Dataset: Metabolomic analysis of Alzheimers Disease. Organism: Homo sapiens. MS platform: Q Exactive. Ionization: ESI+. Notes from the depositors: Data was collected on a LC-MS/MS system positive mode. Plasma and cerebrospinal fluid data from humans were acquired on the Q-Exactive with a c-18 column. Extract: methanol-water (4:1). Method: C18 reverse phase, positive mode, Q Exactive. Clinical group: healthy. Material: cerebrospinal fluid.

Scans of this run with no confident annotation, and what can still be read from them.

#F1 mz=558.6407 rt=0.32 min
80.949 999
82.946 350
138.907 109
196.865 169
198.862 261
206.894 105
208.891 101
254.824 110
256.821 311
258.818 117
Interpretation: Reads as inorganic or metal-containing ion.

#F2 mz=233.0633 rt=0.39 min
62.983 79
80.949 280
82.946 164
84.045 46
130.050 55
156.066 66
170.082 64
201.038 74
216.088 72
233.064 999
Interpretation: Neutral losses: CH4O to 201.038. Small ions: 130.050 C5H8NO3+, 84.045 C4H6NO+. Commonly read as 84.045 (glutamate or glutamine fragment), though other structures fit.

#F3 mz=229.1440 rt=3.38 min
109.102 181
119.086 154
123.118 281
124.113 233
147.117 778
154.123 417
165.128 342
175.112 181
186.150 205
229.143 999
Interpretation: Likely the lipid FA 12:2;O2 (C12H20O4, [M+H]+).
Peaks:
- 109.102 C8H13+ (C4H8O4 lost)
- 119.086 C9H11+ (C3H10O4 lost)
- 147.117 C11H15+ (CH6O4 lost)
- 165.128 C11H17O+ (CH2O2 + H2O lost)
- 175.112 C12H15O+ (3 H2O lost)
- 229.143 precursor
